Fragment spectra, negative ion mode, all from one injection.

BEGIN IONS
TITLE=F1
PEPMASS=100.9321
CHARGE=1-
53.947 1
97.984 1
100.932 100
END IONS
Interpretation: Reads as inorganic or metal-containing ion. This scan alone may not settle the call. It comes off at 1955 s. Energy setting: 21.5.

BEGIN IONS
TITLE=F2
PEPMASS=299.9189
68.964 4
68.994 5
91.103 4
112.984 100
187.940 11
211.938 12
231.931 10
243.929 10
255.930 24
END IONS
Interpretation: Reads as inorganic or metal-containing ion. The spectrum may be mixed. It comes off at 1955 s. Energy setting: 21.5.

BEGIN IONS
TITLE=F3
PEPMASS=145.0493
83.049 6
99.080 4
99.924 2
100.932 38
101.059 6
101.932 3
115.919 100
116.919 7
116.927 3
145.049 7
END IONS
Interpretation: Reads as inorganic or metal-containing ion. The spectrum may be mixed. It comes off at 1956 s. Energy setting: 21.5.

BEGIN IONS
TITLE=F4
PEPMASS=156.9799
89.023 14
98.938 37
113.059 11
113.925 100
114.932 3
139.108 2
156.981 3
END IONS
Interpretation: Reads as inorganic or metal-containing ion. It comes off at 1956 s. Energy setting: 21.5.

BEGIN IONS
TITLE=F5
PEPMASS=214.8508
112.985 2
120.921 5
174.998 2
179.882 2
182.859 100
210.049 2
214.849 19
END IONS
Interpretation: Reads as inorganic or metal-containing ion. This scan alone may not settle the call. The spectrum may be mixed. It comes off at 1956 s. Energy setting: 21.5.

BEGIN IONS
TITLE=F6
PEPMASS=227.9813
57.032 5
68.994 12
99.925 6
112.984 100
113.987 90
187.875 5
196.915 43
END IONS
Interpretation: Reads as inorganic or metal-containing ion. It comes off at 1956 s. Energy setting: 21.5.

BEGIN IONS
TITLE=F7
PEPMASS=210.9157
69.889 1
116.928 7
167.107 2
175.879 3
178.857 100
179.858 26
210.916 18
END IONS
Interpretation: Reads as inorganic or metal-containing ion. The spectrum may be mixed. It comes off at 1956 s. Energy setting: 21.5.

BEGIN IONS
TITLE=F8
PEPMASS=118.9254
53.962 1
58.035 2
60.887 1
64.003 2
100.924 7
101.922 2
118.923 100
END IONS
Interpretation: Reads as inorganic or metal-containing ion. This scan alone may not settle the call. The spectrum may be mixed. It comes off at 1957 s. Energy setting: 21.5.

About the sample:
Species: Solanum lycopersicum
Instrument: Thermo Q Exactive Plus Orbitrap
Material: roots
Strain: Moneymaker
Treatment: control (no waterlogging)
Method: C30 reversed phase, negative mode
Extract: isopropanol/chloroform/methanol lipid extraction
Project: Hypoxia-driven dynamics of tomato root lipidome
